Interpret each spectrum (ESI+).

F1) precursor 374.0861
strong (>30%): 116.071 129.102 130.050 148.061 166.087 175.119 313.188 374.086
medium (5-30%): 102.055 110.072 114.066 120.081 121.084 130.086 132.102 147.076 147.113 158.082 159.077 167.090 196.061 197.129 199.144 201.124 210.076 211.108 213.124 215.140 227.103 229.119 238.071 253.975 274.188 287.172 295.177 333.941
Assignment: Tentative formulas, best first: C12H17N5O7P+ (score 0.72, explains 85%). If right, neutral C12H16N5O7P, [M+H]+. Under C12H17N5O7P+: fragments: 229.119 C10H17N2O4+, 227.103 C10H15N2O4+, 213.124 C10H17N2O3+, 211.108 C10H15N2O3+, 210.076 C10H12NO4+, 201.124 C9H17N2O3+, 197.129 C10H17N2O2+, 196.061 C9H10NO4+, 166.087 C9H12NO2+, 159.077 C6H11N2O3+, 158.082 C7H12NO3+, 148.061 C5H10NO4+, 147.076 C5H11N2O3+, 132.102 C6H14NO2+, 130.086 C6H12NO2+, 130.050 C5H8NO3+, 129.102 C6H13N2O+, 120.081 C8H10N+, 116.071 C5H10NO2+, 114.066 C4H8N3O+, 110.072 C5H8N3+, 102.055 C4H8NO2+. Observed at 0.6 min.

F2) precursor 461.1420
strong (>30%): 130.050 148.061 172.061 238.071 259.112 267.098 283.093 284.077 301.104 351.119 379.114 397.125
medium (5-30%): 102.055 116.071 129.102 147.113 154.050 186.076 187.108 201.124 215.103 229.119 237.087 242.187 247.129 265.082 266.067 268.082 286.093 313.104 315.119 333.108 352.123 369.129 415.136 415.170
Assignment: Mass differences fit CH2O2 to 415.136, CH2O2 + H2O to 397.125. Tentative formulas, best first: C19H21N6O8+ (score 0.56, explains 100%); C18H25N2O12+ (score 0.08, explains 95%). If right, neutral C19H20N6O8, [M+H]+. Under C19H21N6O8+: peaks explained: 415.136 C18H19N6O6+, 397.125 C18H17N6O5+, 283.093 C12H15N2O6+, 268.082 C12H14NO6+, 238.071 C11H12NO5+, 237.087 C11H13N2O4+, 215.103 C9H15N2O4+, 187.108 C8H15N2O3+, 186.076 C8H12NO4+, 172.061 C7H10NO4+, 154.050 C7H8NO3+, 148.061 C5H10NO4+, 130.050 C5H8NO3+, 129.102 C6H13N2O+, 116.071 C5H10NO2+, 102.055 C4H8NO2+. Observed at 0.7 min.

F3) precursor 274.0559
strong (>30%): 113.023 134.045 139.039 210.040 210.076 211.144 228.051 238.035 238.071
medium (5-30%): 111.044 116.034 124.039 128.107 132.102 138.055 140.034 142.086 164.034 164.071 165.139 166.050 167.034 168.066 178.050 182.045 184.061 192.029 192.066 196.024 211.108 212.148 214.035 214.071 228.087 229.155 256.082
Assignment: Ion formula probably C10H12NO8+. Confidence 0.81. Observed at 0.9 min.
Peak assignments: m/z 238.035 C10H8NO6+; m/z 228.051 C9H10NO6+; m/z 214.035 C8H8NO6+; m/z 210.040 C9H8NO5+; m/z 196.024 C8H6NO5+; m/z 192.029 C9H6NO4+; m/z 184.061 C8H10NO4+; m/z 182.045 C8H8NO4+; m/z 178.050 C9H8NO3+; m/z 168.066 C8H10NO3+; m/z 167.034 C8H7O4+; m/z 166.050 C8H8NO3+; m/z 164.034 C8H6NO3+; m/z 142.086 C7H12NO2+; m/z 140.034 C6H6NO3+; m/z 139.039 C7H7O3+; m/z 138.055 C7H8NO2+; m/z 134.045 C4H8NO4+; m/z 124.039 C6H6NO2+; m/z 116.034 C4H6NO3+; m/z 113.023 C5H5O3+; m/z 111.044 C6H7O2+

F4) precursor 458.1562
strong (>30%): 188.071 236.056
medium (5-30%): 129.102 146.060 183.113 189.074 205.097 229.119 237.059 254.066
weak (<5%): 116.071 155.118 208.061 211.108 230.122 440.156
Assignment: Tentative formulas, best first: C22H24N3O8+ (score 0.73, explains 90%). If right, neutral C22H23N3O8, [M+H]+. Under C22H24N3O8+: peaks explained: 254.066 C11H12NO6+, 236.056 C11H10NO5+, 229.119 C10H17N2O4+, 208.061 C10H10NO4+, 205.097 C11H13N2O2+, 188.071 C11H10NO2+, 183.113 C9H15N2O2+, 146.060 C9H8NO+, 129.102 C6H13N2O+. Observed at 1.0 min.

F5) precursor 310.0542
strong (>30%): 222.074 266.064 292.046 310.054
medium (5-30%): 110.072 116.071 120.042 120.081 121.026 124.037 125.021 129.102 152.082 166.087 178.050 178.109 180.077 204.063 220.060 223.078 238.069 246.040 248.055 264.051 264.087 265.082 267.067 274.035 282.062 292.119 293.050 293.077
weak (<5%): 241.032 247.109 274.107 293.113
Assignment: Likely formula C11H13NO8 ([M+Na]+, ion C11H13NNaO8+). Confidence 0.88. Observed at 1.5 min.
Peak assignments: m/z 310.054 precursor; m/z 266.064 C10H13NNaO6+; m/z 241.032 C8H10NaO7+; m/z 238.069 C9H13NNaO5+; m/z 222.074 C9H13NNaO4+; m/z 204.063 C9H11NNaO3+; m/z 178.050 C9H8NO3+; m/z 125.021 C4H6NaO3+; m/z 124.037 C4H7NNaO2+; m/z 121.026 C5H6NaO2+; m/z 120.081 C8H10N+; m/z 120.042 C5H7NNaO+; m/z 116.071 C5H10NO2+

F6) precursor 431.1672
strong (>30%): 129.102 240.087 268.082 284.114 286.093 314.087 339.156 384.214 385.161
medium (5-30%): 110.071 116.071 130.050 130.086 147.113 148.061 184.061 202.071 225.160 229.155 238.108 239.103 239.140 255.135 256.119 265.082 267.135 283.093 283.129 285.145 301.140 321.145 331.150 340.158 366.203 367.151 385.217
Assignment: Ion formula probably C18H27N2O10+. A better scan would help confirm this. Confidence 0.53. Observed at 1.8 min.
Peak assignments: m/z 385.161 C17H25N2O8+; m/z 367.151 C17H23N2O7+; m/z 339.156 C16H23N2O6+; m/z 331.150 C14H23N2O7+; m/z 321.145 C16H21N2O5+; m/z 314.087 C13H16NO8+; m/z 301.140 C13H21N2O6+; m/z 286.093 C12H16NO7+; m/z 285.145 C13H21N2O5+; m/z 284.114 C13H18NO6+; m/z 283.129 C13H19N2O5+; m/z 283.093 C12H15N2O6+; m/z 268.082 C12H14NO6+; m/z 267.135 C13H19N2O4+; m/z 265.082 C12H13N2O5+; m/z 256.119 C12H18NO5+; m/z 255.135 C12H19N2O4+; m/z 240.087 C11H14NO5+; m/z 239.140 C12H19N2O3+; m/z 239.103 C11H15N2O4+; m/z 238.108 C12H16NO4+; m/z 229.155 C11H21N2O3+; m/z 225.160 C12H21N2O2+; m/z 202.071 C8H12NO5+; m/z 184.061 C8H10NO4+; m/z 148.061 C5H10NO4+; m/z 147.113 C6H15N2O2+; m/z 130.086 C6H12NO2+; m/z 130.050 C5H8NO3+; m/z 129.102 C6H13N2O+; m/z 116.071 C5H10NO2+

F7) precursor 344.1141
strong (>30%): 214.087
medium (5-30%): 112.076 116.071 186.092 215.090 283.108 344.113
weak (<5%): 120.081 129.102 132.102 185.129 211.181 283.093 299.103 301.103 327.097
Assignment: By mass alone: 116.071 C5H10NO2+, 112.076 C6H10NO+. Observed at 2.3 min.

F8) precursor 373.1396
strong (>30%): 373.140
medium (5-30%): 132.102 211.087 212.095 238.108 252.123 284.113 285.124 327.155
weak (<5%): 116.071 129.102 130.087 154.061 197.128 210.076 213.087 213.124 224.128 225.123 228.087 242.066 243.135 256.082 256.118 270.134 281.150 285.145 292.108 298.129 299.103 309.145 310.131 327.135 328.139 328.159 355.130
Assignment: Mass differences fit H2O to 355.130, C6H10O5 to 211.087. By mass alone: 154.061 C6H8N3O2+, 132.102 C6H14NO2+, 130.087 C6H12NO2+, 129.102 C6H13N2O+, 116.071 C5H10NO2+. Observed at 2.4 min.

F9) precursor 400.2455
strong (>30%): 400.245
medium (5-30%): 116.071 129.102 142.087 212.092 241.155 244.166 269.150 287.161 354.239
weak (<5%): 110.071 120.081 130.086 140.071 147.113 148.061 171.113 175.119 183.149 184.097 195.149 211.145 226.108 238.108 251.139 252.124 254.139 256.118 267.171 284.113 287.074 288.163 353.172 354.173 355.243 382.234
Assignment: Likely formula C19H33N3O6 ([M+H]+, ion C19H34N3O6+). A better scan would help confirm this. Confidence 0.79. Observed at 2.5 min.
Peak assignments: m/z 400.245 precursor; m/z 382.234 C19H32N3O5+; m/z 354.239 C18H32N3O4+; m/z 287.161 C13H23N2O5+; m/z 284.113 C13H18NO6+; m/z 269.150 C13H21N2O4+; m/z 267.171 C14H23N2O3+; m/z 256.118 C12H18NO5+; m/z 254.139 C13H20NO4+; m/z 252.124 C13H18NO4+; m/z 251.139 C13H19N2O3+; m/z 244.166 C11H22N3O3+; m/z 241.155 C12H21N2O3+; m/z 238.108 C12H16NO4+; m/z 226.108 C11H16NO4+; m/z 212.092 C10H14NO4+; m/z 211.145 C11H19N2O2+; m/z 195.149 C11H19N2O+; m/z 184.097 C9H14NO3+; m/z 183.149 C10H19N2O+; m/z 171.113 C8H15N2O2+; m/z 148.061 C5H10NO4+; m/z 147.113 C6H15N2O2+; m/z 142.087 C7H12NO2+; m/z 140.071 C7H10NO2+; m/z 130.086 C6H12NO2+; m/z 129.102 C6H13N2O+; m/z 120.081 C8H10N+; m/z 116.071 C5H10NO2+; m/z 110.071 C5H8N3+

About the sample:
Source: Streptomyces sp. OK228
MS platform: Q Exactive
Study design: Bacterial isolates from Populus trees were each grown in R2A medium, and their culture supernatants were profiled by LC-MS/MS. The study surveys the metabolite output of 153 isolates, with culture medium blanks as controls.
Run details: medium: R2A; material: culture supernatant; method: C18 reverse phase, positive mode, Q Exactive; extract: methanol-water (1:1); strain: Streptomyces sp. OK228
Study: Populus trees 153 microbial isolates
